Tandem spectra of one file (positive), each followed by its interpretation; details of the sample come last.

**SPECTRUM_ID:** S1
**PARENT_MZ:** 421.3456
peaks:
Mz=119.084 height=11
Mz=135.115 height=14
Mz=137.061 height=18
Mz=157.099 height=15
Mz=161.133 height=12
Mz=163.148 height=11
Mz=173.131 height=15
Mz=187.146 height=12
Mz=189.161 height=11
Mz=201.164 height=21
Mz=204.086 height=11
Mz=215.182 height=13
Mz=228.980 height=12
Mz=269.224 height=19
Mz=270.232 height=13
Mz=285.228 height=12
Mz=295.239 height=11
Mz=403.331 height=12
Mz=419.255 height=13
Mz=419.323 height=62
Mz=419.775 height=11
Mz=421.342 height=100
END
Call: The ion is C30H45O+. A better scan would help confirm this. Observed at 8.9 min.

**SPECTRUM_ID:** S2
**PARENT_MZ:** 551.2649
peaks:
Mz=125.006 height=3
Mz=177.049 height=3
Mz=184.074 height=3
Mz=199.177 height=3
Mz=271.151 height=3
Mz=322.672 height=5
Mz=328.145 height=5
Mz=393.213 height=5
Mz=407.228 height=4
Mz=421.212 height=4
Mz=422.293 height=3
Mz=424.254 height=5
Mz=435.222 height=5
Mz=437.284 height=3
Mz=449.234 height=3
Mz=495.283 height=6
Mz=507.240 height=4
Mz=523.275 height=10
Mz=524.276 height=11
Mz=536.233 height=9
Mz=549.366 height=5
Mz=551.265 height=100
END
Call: No confident formula. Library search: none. Observed at 8.9 min.

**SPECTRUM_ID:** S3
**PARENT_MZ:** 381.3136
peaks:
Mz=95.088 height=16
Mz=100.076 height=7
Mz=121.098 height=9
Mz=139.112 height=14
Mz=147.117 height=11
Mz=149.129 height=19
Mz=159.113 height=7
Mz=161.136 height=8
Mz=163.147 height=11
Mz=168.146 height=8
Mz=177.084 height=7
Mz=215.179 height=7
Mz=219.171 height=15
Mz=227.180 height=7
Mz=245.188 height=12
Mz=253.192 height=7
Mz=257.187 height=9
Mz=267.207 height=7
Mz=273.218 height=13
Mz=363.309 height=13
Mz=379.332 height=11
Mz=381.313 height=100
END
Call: Tentative composition C27H41O+. A better scan would help confirm this. Observed at 8.8 min.

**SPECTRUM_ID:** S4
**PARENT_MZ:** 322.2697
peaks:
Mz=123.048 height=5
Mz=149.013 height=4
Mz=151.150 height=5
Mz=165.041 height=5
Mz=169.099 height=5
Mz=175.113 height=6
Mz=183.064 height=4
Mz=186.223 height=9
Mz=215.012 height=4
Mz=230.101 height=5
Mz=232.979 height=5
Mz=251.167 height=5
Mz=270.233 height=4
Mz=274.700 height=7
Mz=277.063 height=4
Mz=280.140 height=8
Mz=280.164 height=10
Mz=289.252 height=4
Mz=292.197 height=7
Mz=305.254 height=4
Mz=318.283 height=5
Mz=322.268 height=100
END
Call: Tentative composition C20H36NO2+. A better scan would help confirm this. Observed at 8.9 min.

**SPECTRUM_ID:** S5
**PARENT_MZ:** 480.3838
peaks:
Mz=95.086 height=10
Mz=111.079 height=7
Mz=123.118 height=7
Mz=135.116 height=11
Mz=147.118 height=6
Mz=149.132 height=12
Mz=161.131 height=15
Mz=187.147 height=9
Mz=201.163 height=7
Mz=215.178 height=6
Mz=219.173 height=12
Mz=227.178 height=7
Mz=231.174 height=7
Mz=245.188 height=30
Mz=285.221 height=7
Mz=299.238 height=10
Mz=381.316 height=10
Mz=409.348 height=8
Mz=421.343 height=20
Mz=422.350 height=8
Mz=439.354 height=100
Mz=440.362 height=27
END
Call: Tentative composition C32H50NO2+. Another ion of the same compound would help confirm this. (p = 0.68). Observed at 8.8 min.

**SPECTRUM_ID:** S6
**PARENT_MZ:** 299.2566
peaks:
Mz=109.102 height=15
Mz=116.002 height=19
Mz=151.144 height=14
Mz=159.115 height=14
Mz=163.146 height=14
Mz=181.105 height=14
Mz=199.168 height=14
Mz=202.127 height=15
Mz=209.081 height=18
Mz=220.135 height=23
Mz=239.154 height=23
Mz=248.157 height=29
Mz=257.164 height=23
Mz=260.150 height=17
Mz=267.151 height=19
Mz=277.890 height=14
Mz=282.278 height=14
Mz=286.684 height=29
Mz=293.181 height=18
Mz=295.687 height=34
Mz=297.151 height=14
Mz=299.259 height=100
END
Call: Tentative composition C18H35O3+. Some main peaks are unassigned, so the spectrum may be mixed. Observed at 8.8 min.

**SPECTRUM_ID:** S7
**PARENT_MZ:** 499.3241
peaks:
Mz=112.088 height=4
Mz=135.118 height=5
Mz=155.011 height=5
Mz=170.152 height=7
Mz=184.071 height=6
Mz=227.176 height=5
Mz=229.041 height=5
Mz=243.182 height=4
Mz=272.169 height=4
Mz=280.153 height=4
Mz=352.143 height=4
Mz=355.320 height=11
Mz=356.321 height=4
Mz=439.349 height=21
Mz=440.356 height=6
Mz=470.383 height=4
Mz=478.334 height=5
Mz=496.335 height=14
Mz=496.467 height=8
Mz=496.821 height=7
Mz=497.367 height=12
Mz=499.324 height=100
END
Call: No confident formula. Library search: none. Observed at 8.8 min.

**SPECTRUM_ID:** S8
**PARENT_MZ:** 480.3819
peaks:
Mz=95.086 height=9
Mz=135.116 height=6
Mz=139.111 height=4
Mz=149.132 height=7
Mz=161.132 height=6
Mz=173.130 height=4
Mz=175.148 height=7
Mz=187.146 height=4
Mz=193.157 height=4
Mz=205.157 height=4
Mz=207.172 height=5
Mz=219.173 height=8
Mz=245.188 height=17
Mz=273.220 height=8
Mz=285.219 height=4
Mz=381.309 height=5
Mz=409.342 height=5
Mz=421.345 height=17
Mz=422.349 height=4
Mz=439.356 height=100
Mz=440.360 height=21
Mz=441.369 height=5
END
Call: Tentative composition C32H50NO2+. Another ion of the same compound would help confirm this. (p = 0.73). Observed at 8.8 min.

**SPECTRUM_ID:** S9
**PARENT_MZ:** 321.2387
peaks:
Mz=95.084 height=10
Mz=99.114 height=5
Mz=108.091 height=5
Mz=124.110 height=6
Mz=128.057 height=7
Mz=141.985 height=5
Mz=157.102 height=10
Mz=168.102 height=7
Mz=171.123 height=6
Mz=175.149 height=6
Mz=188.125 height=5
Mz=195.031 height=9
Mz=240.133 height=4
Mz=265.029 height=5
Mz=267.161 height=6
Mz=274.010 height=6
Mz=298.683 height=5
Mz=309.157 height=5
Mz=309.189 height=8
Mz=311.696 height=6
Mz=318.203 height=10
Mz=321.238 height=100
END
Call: Tentative composition C20H33O3+. A better scan would help confirm this. Observed at 8.8 min.

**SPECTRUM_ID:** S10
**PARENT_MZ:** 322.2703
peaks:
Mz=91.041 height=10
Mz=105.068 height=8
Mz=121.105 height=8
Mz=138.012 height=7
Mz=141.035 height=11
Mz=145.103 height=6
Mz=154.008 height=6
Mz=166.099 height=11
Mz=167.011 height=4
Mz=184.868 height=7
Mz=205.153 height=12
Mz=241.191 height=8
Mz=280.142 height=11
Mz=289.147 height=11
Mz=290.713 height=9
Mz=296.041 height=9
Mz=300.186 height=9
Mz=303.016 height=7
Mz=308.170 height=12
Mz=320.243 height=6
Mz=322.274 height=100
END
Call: Tentative composition C20H36NO2+. A better scan would help confirm this. Observed at 8.9 min.

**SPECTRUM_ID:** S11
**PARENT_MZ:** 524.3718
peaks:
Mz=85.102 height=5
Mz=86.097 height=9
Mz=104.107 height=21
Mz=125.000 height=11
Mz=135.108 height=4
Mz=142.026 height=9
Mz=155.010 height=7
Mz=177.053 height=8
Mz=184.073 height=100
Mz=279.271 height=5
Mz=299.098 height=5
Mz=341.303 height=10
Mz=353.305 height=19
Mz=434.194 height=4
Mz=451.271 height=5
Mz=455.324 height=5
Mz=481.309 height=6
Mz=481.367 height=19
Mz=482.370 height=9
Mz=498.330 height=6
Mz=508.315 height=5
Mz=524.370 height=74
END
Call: Mass differences fit HNCO to 481.367. Tentative composition C26H55NO7P+. Class: Glycerophospholipids. (p = 0.86). Observed at 8.8 min.

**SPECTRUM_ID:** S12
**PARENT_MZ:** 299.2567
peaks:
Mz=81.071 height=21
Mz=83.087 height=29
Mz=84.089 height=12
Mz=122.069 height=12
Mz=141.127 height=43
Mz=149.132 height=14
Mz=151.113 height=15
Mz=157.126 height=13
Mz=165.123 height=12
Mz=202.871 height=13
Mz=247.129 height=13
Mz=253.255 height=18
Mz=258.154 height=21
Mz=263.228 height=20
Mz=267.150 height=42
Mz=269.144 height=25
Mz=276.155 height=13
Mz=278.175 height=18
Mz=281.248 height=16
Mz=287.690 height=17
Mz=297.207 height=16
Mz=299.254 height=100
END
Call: Mass differences fit H2O to 281.248. The ion is C18H35O3+. Some main peaks are unassigned, so the spectrum may be mixed. Observed at 8.8 min.

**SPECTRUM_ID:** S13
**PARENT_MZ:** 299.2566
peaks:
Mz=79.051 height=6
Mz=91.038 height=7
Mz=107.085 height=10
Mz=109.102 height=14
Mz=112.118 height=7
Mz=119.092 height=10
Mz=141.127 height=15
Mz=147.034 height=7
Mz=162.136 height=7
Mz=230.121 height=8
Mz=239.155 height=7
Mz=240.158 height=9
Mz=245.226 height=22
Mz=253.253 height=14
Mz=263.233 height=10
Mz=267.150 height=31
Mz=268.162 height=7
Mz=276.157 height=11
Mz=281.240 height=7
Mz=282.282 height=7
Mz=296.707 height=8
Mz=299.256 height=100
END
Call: Mass differences fit CH2O2 to 253.253, 3 H2O to 245.226. Tentative composition C18H35O3+. Observed at 8.8 min.

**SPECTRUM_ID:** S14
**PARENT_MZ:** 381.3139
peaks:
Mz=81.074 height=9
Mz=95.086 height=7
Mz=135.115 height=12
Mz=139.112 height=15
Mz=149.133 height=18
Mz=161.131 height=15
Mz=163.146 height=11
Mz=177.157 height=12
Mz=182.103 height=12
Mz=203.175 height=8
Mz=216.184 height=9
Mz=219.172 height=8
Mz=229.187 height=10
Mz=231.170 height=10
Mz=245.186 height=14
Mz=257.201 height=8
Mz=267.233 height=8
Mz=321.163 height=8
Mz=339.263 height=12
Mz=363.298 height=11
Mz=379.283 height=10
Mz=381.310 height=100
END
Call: Tentative composition C27H41O+. A better scan would help confirm this. Observed at 8.9 min.

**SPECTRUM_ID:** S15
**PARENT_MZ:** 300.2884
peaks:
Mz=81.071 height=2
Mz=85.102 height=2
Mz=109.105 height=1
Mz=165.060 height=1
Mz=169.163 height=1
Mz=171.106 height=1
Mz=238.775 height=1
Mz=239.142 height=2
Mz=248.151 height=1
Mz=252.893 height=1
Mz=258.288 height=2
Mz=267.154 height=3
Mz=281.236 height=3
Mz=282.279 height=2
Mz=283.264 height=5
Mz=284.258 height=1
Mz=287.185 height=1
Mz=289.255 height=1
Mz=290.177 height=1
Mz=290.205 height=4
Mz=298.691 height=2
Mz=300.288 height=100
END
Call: Mass differences fit NH3 to 283.264, H2O to 282.279. Peaks explained: 283.264 C18H35O2+, 282.279 C18H36NO+, 85.102 C6H13+. The ion is C18H38NO2+. May be an in-source fragment. Observed at 8.9 min.

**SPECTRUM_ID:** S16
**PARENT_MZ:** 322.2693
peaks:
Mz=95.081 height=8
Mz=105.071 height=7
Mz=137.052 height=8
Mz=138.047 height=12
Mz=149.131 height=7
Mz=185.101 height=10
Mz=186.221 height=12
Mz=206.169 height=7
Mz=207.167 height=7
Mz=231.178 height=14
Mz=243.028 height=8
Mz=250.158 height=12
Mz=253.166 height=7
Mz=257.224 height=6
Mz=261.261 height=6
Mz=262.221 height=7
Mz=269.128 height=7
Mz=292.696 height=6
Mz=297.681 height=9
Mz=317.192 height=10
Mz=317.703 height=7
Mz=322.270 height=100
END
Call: Tentative composition C20H36NO2+. A better scan would help confirm this. Observed at 8.9 min.

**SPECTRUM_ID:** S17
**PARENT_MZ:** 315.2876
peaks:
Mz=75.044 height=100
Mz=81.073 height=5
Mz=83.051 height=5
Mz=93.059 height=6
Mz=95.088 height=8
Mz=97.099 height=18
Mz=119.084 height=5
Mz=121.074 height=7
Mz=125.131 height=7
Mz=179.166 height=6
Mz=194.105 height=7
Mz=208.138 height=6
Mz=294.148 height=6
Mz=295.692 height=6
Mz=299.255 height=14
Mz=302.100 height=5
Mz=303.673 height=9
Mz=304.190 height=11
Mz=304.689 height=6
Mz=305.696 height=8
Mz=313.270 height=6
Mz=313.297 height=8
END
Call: Assigned ions: 299.255 C18H35O3+, 75.044 C3H7O2+. Tentative composition C19H39O3+. (p = 0.57). Observed at 8.8 min.

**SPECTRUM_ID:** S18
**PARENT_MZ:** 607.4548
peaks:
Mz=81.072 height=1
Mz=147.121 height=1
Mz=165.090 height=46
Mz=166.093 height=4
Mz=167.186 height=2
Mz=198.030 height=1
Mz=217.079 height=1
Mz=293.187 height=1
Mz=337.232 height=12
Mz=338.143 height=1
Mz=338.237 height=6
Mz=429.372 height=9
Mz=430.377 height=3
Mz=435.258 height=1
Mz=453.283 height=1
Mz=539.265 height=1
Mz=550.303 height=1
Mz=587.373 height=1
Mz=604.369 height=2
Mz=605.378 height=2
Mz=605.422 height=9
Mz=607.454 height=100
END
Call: Tentative composition C36H63O7+. (p = 0.57). Observed at 8.8 min.

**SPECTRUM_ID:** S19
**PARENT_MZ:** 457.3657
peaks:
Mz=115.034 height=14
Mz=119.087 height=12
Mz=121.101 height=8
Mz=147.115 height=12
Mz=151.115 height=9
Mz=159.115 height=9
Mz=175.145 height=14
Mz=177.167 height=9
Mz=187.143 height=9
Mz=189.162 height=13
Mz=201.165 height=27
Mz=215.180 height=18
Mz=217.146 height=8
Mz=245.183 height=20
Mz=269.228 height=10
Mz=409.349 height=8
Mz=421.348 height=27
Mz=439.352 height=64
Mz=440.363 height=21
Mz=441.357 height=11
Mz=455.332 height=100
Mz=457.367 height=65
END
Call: Mass differences fit H2O to 439.352, 2 H2O to 421.348. The ion is C30H49O3+. (p = 0.94). Observed at 8.9 min.
Candidates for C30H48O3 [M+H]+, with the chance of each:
CC(CC(O)C1OC1(C)C)C1=C2CCC3C4(C)CCC(=O)C(C)(C)C4CCC3(C)C2(C)CC1, p=0.10
something else, p=0.90

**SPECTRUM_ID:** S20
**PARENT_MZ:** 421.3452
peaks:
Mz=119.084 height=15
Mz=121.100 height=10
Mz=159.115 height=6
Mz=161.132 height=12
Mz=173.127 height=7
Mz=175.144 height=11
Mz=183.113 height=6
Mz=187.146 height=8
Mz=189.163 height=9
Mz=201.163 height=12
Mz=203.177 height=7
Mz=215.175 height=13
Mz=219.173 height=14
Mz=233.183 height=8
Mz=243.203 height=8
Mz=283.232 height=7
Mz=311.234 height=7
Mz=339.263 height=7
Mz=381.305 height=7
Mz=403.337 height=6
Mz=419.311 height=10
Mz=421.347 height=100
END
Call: Mass differences fit H2O to 403.337. The ion is C30H45O+. A better scan would help confirm this. (p = 0.98). Observed at 8.9 min.

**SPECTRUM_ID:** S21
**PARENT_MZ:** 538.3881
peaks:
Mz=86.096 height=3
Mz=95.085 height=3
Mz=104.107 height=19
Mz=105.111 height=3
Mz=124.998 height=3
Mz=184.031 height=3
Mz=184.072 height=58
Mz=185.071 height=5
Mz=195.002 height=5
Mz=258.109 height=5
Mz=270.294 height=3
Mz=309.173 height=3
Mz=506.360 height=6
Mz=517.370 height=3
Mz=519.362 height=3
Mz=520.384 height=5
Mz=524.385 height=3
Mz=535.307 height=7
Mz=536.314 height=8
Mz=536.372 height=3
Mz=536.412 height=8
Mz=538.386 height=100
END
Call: C27H57NO7P+; most likely C27H56NO7P as [M+H]+. No structure assigned. Class: Glycerophospholipids. (p = 0.84). Observed at 9.0 min.

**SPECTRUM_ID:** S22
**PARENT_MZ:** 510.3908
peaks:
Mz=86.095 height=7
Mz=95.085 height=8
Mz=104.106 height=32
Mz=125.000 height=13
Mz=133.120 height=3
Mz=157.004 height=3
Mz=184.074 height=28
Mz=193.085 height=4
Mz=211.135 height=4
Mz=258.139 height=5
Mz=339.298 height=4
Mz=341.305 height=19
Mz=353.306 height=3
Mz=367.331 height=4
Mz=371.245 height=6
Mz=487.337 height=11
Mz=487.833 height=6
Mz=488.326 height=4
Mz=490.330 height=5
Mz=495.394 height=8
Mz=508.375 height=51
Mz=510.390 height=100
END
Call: Fragments: 341.305 C21H41O3+, 193.085 C11H13O3+, 125.000 C2H6O4P+, 104.106 C5H14NO+, 95.085 C7H11+, 86.095 C5H12N+. C26H57NO6P+; most likely C26H56NO6P as [M+H]+. No structure assigned. Observed at 8.8 min.

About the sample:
Organism or sample type: Mus musculus
Acquired on: maXis
Preparation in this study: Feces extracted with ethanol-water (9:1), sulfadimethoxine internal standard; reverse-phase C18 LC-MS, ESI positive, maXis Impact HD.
Extract: ethanol-water (9:1)
Material: feces
Method: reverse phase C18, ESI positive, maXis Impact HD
Treatment: normal chow diet
Time: 6 months
Antibiotics: none
Strain: C57Bl/6
Project: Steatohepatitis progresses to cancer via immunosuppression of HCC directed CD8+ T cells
